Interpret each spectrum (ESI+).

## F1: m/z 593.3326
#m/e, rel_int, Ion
343.1649, 509, C19H23N2O4+
344.1724, 999, C19H24N2O4+•
345.1759, 197, 
468.2491, 209, C26H34N3O5+
469.2549, 156, C26H35N3O5+•
470.2582, 43, 
593.3326, 325, C33H45N4O6+ (precursor)
Call: C33H45N4O6+; most likely C33H44N4O6 as [M+H]+. No structure assigned. Class: Tetrapyrroles and derivatives. It comes off at 4.1 min.
Chance of each structure for C33H44N4O6 [M+H]+: CCC1=C(C)C(Cc2[nH]c(C=C3N=C(CC4NC(=O)C(C)C4CC)C(C)=C3CCC(=O)O)c(CCC(=O)O)c2C)NC1=O (in silico) 0.16; something else 0.84

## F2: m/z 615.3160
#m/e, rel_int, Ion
136.0785, 157, 
159.0903, 90, C10H11N2+
202.0849, 248, C12H12NO2+
315.1643, 112, 
322.1632, 96, 
325.1513, 247, 
365.1486, 295, 
366.1503, 413, C14H23N4NaO6+•
367.1645, 164, 
446.2426, 102, 
490.2316, 241, 
491.2350, 430, 
492.2457, 282, C26H35N3NaO5+
615.3141, 999, C33H44N4NaO6+ (precursor)
Call: C33H44N4NaO6+; most likely C33H44N4O6 as [M+Na]+. No structure assigned. This ion alone may not settle the call. It comes off at 4.1 min.

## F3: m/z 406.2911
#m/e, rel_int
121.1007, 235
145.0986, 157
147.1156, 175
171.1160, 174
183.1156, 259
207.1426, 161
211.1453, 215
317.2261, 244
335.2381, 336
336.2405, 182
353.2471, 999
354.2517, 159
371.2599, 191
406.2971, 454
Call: By mass alone: 171.1160 C13H15+, 121.1007 C9H13+. It comes off at 4.3 min.

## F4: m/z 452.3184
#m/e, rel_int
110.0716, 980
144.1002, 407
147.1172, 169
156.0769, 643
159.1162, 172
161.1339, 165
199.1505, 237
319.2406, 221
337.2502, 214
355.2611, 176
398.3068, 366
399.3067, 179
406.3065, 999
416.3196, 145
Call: By mass alone: 159.1162 C12H15+, 147.1172 C11H15+. It comes off at 4.3 min.

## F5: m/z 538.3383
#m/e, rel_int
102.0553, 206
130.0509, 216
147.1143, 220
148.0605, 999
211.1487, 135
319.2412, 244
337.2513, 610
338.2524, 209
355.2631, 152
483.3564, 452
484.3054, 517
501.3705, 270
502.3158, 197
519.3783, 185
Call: C29H48NO8+; most likely C29H47NO8 as [M+H]+. No structure assigned. It comes off at 4.3 min.

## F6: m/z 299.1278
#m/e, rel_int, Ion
107.0493, 802, C7H7O+
107.0833, 109, 
115.0523, 156, 
131.0491, 128, C9H7O+
133.0643, 999, C9H9O+
145.0629, 392, 
149.0573, 112, 
159.0782, 125, 
196.1105, 90, 
220.8798, 92, 
244.0803, 117, 
245.0986, 251, 
248.0862, 140, 
263.1031, 82, 
Call: [M+H]+ of C18H18O4; a weak lead is Enterolactone, O=C1OCC(Cc2cccc(O)c2)C1Cc1cccc(O)c1 or something close to it. It comes off at 4.4 min.
Chance of each structure for C18H18O4 [M+H]+: Enterolactone, O=C1OCC(Cc2cccc(O)c2)C1Cc1cccc(O)c1 0.28; 3,4-bis[(4-hydroxyphenyl)methyl]oxolan-2-one, O=C1OCC(Cc2ccc(O)cc2)C1Cc1ccc(O)cc1 0.06; something else 0.66

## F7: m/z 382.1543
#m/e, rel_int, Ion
182.0492, 999, C6H8N5S+
183.0502, 95, 
194.0485, 319, 
250.1119, 557, C11H16N5S+
251.1135, 45, 
Call: [M+H]+ of C16H23N5O4S, probably CSc1nc(NCC=C(C)C)c2ncn(C3OC(CO)C(O)C3O)c2n1. Class: Purine nucleosides. It comes off at 4.5 min.
Chance of each structure for C16H23N5O4S [M+H]+: CSc1nc(NCC=C(C)C)c2ncn(C3OC(CO)C(O)C3O)c2n1 0.75; something else 0.25

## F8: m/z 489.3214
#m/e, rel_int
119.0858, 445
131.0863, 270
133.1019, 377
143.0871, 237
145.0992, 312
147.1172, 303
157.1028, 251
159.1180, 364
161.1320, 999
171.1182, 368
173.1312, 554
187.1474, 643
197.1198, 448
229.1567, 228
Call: Ion formula probably C29H45O6+. A better scan would help confirm this. It comes off at 4.5 min.

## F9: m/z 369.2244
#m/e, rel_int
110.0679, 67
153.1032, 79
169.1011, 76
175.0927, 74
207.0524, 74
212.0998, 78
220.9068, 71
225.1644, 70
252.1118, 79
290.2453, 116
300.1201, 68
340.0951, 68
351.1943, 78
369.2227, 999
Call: Ion formula probably C18H34NaO6+. This ion alone may not settle the call. It comes off at 4.6 min.

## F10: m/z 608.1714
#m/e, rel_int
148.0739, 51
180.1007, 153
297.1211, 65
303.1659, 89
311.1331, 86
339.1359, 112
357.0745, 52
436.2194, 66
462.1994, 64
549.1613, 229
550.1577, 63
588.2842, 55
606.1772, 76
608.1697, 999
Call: Not annotated. It comes off at 4.6 min.

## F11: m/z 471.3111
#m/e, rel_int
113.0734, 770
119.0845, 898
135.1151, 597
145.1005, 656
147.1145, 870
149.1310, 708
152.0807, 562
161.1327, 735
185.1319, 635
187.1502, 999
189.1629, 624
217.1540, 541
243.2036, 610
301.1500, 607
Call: Ion formula probably C29H43O5+. A better scan would help confirm this. It comes off at 4.6 min.

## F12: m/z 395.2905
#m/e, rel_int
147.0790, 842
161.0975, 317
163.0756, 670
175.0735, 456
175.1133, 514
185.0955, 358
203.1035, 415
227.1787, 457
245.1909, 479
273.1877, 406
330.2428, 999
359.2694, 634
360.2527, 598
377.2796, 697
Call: Precursor loses H2O to 377.2796, H2O + NH3 to 360.2527, 2 H2O to 359.2694. It comes off at 4.7 min.

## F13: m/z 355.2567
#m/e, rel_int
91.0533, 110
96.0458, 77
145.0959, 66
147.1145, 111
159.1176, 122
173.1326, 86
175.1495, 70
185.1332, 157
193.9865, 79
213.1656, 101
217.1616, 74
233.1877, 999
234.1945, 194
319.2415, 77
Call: By mass alone: 91.0533 C7H7+. It comes off at 4.8 min.

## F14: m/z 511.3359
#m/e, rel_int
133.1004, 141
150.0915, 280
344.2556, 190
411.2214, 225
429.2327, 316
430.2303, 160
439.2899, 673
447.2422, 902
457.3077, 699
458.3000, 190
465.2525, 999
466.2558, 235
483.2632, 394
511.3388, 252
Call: Ion formula probably C27H47N2O7+. A better scan would help confirm this. It comes off at 4.8 min.

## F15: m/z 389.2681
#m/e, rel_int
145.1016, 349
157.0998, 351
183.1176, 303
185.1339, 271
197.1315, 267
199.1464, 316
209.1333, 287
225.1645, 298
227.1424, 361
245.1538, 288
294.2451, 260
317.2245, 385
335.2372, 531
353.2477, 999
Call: The ion is C24H37O4+. A better scan would help confirm this. It comes off at 4.9 min.

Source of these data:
Sample origin: Mus musculus
Mass spectrometer: impact
Extract: methanol-water (1:1)
Method: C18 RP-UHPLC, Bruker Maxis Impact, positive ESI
Health: healthy
Material: caecum tissue
Data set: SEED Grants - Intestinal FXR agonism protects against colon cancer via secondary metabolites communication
